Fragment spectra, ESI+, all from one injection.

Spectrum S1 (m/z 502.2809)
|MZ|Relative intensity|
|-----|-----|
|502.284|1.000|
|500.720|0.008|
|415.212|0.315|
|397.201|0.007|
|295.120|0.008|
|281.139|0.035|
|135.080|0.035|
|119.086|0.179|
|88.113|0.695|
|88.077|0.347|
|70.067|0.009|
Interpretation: Small ions: 119.086 C9H11+, 88.113 C5H14N+, 88.077 C4H10NO+. Formula candidates: C28H40NO7+ 0.36. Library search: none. RT 47 s.

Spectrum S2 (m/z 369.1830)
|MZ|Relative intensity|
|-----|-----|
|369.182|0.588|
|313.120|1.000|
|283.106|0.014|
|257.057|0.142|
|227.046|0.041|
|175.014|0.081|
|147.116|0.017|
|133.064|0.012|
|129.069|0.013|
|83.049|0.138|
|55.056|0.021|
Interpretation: Losses from the precursor: C4H8 to 313.120. Ion formula probably C21H25N2O4+. Estimated probability 0.73. RT 48 s.

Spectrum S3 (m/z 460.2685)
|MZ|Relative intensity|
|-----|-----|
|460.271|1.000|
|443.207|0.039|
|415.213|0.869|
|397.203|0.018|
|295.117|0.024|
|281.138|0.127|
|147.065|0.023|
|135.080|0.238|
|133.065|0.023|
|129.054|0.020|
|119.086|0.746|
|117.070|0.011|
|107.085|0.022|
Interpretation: Ion formula probably C26H38NO6+. Estimated probability 0.59. RT 46 s.

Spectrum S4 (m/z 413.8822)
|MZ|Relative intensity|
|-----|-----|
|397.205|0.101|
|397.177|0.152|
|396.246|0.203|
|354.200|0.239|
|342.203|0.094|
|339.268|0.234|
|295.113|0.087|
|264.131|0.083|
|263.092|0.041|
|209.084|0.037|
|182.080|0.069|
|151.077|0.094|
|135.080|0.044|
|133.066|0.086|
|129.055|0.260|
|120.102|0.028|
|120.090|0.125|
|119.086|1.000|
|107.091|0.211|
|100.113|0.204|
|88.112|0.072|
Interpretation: Small ions: 119.086 C9H11+, 100.113 C6H14N+, 88.112 C5H14N+. No confident formula. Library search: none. RT 36 s.

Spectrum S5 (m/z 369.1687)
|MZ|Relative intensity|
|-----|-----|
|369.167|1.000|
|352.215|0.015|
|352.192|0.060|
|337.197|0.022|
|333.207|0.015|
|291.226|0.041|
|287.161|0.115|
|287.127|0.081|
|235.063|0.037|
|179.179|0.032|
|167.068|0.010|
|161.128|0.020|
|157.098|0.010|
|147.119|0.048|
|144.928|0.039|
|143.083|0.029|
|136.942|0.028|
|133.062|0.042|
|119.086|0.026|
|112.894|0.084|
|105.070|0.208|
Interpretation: Ion formula probably C20H26NaO5+. Estimated probability 0.56. RT 33 s.

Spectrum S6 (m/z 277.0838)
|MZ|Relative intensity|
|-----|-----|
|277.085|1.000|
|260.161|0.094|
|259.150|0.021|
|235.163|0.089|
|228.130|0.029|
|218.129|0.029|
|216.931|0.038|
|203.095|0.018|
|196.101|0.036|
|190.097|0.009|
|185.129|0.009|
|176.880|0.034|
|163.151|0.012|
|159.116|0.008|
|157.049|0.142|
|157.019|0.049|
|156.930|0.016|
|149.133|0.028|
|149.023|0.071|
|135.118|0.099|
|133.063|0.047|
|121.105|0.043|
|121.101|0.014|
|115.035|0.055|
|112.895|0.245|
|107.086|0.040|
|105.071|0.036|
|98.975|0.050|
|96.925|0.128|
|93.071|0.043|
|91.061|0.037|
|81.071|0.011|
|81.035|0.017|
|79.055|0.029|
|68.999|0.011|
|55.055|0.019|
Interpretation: Small ions: 135.118 C10H15+, 121.101 C9H13+, 107.086 C8H11+, 105.071 C8H9+, 81.035 C5H5O+, 79.055 C6H7+, 55.055 C4H7+. No confident formula. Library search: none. RT 33 s.

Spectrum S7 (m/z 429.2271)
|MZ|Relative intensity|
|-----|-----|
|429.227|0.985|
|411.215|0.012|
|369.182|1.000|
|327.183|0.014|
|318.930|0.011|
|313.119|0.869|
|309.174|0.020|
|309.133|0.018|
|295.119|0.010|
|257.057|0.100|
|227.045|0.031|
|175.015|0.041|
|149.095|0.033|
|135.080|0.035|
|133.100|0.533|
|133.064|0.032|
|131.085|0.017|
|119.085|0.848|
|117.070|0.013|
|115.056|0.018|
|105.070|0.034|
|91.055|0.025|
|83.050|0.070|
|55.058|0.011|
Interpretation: Likely formula C25H32O6 ([M+H]+, ion C25H33O6+). RT 49 s.

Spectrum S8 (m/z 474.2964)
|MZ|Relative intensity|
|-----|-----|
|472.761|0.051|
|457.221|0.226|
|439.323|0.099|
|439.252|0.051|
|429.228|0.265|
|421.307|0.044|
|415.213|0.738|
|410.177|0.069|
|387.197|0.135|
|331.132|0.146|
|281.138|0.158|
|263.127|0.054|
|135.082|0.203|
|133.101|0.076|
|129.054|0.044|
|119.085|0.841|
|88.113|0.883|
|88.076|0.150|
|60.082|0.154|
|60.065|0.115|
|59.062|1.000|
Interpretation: Small ions: 88.113 C5H14N+, 88.076 C4H10NO+. No confident formula. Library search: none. RT 49 s.

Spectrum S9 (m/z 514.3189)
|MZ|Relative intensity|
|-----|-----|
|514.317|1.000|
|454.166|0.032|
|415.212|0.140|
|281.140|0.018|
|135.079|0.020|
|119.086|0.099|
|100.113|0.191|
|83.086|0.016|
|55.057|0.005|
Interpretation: Small ions: 119.086 C9H11+, 100.113 C6H14N+, 83.086 C6H11+. Formula candidates: C30H44NO6+ 0.38. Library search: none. RT 37 s.

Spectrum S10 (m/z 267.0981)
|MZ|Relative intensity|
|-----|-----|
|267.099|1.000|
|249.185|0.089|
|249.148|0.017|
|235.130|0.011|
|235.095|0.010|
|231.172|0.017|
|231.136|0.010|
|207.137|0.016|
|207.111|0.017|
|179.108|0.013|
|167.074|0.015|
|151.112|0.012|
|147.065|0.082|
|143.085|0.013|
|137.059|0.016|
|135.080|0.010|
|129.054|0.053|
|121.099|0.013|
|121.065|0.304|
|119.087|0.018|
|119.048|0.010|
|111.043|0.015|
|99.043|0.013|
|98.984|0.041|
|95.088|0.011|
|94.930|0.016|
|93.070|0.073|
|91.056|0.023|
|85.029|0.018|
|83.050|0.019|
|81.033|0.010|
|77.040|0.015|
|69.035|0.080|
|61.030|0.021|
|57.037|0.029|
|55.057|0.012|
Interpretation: Small ions: 93.070 C7H9+, 85.029 C4H5O2+, 83.050 C5H7O+. Formula candidates: C12H15N2O5+ 0.50. The first would be C12H14N2O5 as [M+H]+. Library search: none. RT 30 s.

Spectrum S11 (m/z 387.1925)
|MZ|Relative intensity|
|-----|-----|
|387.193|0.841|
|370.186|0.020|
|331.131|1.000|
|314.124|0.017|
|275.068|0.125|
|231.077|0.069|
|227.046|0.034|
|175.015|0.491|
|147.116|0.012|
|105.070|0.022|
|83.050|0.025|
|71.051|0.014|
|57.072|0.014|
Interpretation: Ion formula probably C21H27N2O5+. This ion alone may not settle the call. Estimated probability 0.69. RT 44 s.

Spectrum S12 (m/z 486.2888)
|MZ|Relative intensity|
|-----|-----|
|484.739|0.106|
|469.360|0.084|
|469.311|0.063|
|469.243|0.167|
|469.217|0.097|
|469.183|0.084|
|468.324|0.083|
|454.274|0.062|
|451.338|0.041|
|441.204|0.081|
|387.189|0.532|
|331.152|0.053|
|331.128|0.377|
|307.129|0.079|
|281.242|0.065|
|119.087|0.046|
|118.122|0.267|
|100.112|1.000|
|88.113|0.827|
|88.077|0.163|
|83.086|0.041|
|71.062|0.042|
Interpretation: Small ions: 118.122 C6H16NO+, 100.112 C6H14N+, 88.113 C5H14N+, 88.077 C4H10NO+. No confident formula. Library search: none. RT 50 s.

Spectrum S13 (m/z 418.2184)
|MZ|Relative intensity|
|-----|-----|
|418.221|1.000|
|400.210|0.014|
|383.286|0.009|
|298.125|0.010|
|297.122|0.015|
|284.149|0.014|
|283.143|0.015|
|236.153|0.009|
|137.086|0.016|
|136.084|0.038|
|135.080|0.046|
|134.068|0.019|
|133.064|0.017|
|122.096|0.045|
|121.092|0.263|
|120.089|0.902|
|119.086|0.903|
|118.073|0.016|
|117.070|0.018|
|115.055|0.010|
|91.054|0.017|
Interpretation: Small ions: 119.086 C9H11+. Formula candidates: C18H32N3O8+ 0.15. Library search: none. RT 41 s.

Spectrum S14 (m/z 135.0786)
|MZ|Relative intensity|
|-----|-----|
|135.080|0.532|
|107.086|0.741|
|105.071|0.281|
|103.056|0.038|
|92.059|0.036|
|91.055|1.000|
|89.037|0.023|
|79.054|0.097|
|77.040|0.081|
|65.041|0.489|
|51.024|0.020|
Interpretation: Likely formula C9H10O ([M+H]+, ion C9H11O+). Estimated probability 0.86. RT 43 s.
Chance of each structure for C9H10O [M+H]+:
0.21 Phenylacetone, CC(=O)Cc1ccccc1
0.12 2,4-Dimethylbenzaldehyde, Cc1ccc(C=O)c(C)c1
0.03 3,4-Dimethylbenzaldehyde, Cc1ccc(C=O)cc1C
0.64 other

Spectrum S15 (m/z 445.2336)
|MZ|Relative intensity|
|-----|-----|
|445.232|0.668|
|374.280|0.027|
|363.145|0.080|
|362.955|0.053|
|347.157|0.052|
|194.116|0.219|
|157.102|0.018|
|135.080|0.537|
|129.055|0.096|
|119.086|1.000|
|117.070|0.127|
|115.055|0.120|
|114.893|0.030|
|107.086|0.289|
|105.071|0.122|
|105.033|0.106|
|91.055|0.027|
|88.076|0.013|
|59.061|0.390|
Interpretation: Ion formula probably C24H33N2O6+. This ion alone may not settle the call. Estimated probability 0.88. RT 34 s.

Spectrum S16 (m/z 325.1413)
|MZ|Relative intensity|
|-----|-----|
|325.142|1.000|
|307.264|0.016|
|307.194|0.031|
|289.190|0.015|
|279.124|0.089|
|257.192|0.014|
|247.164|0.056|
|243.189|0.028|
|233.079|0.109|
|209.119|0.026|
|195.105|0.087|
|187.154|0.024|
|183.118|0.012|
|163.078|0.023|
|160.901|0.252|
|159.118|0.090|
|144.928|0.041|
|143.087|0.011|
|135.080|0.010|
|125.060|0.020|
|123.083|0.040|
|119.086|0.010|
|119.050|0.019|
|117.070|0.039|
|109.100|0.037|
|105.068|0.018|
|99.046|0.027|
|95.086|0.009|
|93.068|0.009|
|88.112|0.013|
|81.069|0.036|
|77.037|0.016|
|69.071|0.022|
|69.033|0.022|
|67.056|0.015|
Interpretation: Ion formula probably C15H21N2O6+. This spectrum alone may not be enough to confirm it. RT 33 s.

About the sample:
Species: Ovis aries
Study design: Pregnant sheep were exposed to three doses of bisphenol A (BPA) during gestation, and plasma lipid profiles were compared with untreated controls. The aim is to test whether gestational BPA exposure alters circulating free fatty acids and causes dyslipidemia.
Dose: low
Material: plasma
Treatment: gestational BPA
Study: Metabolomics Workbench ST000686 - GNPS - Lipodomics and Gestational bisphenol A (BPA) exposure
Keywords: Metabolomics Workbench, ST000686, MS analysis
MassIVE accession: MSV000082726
